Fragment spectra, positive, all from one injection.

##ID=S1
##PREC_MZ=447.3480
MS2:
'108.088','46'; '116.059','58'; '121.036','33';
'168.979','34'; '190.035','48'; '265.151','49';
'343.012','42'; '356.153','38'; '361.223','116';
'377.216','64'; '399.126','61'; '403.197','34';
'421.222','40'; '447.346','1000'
Tentative composition C26H48NaO4+. This scan alone may not settle the call. It comes off at 889 s.

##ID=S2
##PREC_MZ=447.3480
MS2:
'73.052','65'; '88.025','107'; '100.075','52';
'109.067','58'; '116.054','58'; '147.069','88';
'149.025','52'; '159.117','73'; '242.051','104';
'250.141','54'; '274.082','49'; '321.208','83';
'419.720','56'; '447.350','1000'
Tentative composition C26H48NaO4+. This scan alone may not settle the call. It comes off at 890 s.

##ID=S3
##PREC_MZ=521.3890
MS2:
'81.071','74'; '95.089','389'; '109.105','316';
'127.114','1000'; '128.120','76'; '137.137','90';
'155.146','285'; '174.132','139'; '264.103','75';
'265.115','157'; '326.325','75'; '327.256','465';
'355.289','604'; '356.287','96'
Composition C29H54NaO6+; not identified further. Much of the strong signal is not assigned to this ion. It comes off at 890 s.

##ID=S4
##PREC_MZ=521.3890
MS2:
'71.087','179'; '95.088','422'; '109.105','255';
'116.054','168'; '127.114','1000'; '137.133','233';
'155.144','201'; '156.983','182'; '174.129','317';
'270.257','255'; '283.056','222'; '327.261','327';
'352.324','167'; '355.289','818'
Tentative composition C31H53O6+. This scan alone may not settle the call. Much of the strong signal is not assigned to this ion. It comes off at 891 s.

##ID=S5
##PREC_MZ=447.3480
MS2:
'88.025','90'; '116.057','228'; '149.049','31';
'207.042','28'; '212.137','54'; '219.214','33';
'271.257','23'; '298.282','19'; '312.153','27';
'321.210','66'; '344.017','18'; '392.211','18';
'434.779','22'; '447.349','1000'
Tentative composition C26H48NaO4+. It comes off at 891 s.

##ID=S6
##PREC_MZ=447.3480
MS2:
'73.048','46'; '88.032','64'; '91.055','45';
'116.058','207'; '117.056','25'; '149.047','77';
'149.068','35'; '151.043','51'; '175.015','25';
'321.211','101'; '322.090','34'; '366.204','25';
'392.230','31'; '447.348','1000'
Tentative composition C26H48NaO4+. It comes off at 893 s.

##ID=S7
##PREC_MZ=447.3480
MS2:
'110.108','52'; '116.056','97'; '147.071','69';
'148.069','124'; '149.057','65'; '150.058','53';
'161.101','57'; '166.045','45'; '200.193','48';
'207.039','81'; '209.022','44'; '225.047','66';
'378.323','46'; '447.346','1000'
No formula scored well. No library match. It comes off at 895 s.

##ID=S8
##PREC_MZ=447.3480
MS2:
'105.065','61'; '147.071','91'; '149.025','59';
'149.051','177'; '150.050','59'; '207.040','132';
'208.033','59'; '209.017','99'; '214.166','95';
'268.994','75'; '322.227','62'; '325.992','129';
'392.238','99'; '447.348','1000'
Tentative composition C26H48NaO4+. It comes off at 896 s.

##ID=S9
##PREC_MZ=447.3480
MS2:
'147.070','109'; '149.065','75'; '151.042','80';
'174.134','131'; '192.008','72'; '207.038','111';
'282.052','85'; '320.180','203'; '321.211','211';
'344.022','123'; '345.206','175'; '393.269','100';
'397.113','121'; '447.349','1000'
Tentative composition C26H48NaO4+. Much of the strong signal is not assigned to this ion. It comes off at 902 s.

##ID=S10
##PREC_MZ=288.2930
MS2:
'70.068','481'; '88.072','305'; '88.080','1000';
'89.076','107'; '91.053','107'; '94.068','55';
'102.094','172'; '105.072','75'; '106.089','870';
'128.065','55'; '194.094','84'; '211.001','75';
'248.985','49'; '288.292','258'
Tentative composition C17H38NO2+. Much of the strong signal is not assigned to this ion. It comes off at 908 s.

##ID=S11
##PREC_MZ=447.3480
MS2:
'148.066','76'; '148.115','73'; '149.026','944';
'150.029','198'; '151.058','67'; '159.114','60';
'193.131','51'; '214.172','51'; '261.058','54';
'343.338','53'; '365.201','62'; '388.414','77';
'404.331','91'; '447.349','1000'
Tentative composition C26H48NaO4+. It comes off at 909 s.

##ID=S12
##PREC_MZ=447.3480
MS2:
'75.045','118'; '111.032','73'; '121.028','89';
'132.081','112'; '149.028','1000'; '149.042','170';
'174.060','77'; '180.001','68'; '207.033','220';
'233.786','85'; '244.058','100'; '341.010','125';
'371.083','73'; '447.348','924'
By mass alone: 132.081 C9H10N+, 75.045 C3H7O2+. No formula scored well. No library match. It comes off at 910 s.

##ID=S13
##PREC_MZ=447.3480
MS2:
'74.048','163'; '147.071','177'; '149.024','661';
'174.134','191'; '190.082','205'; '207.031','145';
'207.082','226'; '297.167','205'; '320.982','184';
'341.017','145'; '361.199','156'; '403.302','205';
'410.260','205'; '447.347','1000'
Tentative composition C26H48NaO4+. Much of the strong signal is not assigned to this ion. It comes off at 912 s.

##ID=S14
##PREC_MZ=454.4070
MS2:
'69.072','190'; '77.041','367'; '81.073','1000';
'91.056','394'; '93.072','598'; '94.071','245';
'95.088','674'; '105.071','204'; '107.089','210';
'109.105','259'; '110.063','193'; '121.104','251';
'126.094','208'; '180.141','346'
By mass alone: 105.071 C8H9+. No formula scored well. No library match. It comes off at 915 s.

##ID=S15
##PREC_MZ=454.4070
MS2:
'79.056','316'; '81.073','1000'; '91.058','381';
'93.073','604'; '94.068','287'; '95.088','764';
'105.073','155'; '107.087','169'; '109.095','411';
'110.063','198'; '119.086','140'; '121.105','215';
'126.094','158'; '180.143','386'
By mass alone: 119.086 C9H11+. No formula scored well. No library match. It comes off at 916 s.

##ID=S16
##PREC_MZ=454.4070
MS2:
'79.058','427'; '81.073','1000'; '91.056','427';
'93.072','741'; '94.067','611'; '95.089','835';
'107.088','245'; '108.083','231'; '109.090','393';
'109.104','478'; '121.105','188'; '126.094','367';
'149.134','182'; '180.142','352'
By mass alone: 149.134 C11H17+. No formula scored well. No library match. It comes off at 916 s.

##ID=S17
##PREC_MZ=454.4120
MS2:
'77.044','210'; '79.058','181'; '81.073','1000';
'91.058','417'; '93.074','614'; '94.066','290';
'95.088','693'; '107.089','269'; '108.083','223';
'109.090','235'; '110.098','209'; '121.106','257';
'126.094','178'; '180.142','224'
By mass alone: 110.098 C7H12N+, 94.066 C6H8N+. No formula scored well. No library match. It comes off at 918 s.

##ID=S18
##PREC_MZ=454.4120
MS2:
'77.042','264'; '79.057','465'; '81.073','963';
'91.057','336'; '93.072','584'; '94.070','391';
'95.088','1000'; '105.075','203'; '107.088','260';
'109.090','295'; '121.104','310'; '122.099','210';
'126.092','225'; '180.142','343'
By mass alone: 126.092 C7H12NO+. No formula scored well. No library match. It comes off at 919 s.

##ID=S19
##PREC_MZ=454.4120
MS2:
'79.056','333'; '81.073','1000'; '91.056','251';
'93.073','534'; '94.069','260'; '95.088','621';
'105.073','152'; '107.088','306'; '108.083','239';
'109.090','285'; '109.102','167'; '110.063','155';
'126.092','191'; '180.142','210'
By mass alone: 126.092 C7H12NO+, 109.102 C8H13+. No formula scored well. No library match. It comes off at 920 s.

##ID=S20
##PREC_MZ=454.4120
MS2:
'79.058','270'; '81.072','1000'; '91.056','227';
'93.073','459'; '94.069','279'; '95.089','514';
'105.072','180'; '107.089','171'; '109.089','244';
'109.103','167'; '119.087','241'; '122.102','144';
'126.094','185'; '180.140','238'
By mass alone: 91.056 C7H7+. Possible markers: 91.056 (benzyl or tropylium). No formula scored well. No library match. It comes off at 920 s.

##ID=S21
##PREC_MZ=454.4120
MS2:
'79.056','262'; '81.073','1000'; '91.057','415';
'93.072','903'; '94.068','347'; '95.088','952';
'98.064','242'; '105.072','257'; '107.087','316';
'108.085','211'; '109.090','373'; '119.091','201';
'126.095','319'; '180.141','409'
By mass alone: 107.087 C8H11+. No formula scored well. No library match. It comes off at 921 s.

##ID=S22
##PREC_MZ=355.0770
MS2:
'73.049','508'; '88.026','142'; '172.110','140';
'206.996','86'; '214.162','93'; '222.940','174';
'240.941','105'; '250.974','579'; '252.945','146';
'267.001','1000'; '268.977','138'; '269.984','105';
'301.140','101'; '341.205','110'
Reads as inorganic or metal-containing ion. This scan alone may not settle the call. (p = 0.78). It comes off at 922 s.

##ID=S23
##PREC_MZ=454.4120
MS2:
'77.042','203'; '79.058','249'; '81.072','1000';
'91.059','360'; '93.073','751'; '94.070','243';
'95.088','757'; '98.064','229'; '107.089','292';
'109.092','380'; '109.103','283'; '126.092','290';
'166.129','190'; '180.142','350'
No formula scored well. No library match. It comes off at 922 s.

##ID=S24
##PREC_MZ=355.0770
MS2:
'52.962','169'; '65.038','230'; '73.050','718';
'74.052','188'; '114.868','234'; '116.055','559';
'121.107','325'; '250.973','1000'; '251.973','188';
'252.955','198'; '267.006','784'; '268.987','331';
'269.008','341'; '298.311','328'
Reads as inorganic or metal-containing ion. This scan alone may not settle the call. (p = 0.78). It comes off at 922 s.

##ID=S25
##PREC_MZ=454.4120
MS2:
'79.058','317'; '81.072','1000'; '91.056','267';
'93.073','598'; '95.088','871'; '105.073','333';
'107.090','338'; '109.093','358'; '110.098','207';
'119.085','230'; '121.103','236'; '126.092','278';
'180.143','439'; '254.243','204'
No formula scored well. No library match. It comes off at 922 s.

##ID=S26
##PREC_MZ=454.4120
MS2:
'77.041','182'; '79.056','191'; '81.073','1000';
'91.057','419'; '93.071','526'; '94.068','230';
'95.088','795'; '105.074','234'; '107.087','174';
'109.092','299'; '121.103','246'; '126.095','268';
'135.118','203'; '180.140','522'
By mass alone: 135.118 C10H15+, 121.103 C9H13+, 107.087 C8H11+, 93.071 C7H9+. No formula scored well. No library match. It comes off at 923 s.

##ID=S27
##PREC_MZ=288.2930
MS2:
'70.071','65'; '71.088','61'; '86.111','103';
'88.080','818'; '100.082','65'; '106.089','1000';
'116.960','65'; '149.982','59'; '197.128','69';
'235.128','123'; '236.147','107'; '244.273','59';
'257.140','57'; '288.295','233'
Tentative composition C17H38NO2+. This scan alone may not settle the call. Much of the strong signal is not assigned to this ion. It comes off at 929 s.

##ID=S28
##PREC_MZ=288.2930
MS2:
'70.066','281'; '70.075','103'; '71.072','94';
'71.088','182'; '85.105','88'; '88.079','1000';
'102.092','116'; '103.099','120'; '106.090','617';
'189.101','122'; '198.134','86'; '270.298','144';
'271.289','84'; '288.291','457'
Tentative composition C17H38NO2+. Much of the strong signal is not assigned to this ion. It comes off at 929 s.

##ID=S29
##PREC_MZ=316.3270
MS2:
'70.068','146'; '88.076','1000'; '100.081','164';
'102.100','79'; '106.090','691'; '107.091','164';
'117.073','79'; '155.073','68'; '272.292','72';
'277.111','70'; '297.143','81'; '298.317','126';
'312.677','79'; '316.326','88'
Neutral losses: H2O to 298.317. By mass alone: 88.076 C4H10NO+. No formula scored well. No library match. It comes off at 941 s.

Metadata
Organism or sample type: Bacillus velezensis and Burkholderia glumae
Mass spectrometer: Xevo G2 Q-Tof
Preparation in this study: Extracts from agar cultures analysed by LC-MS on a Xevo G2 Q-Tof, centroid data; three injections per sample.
Treatment: co-culture with B. glumae
Setting: co-culture zone, pathogen side
Project: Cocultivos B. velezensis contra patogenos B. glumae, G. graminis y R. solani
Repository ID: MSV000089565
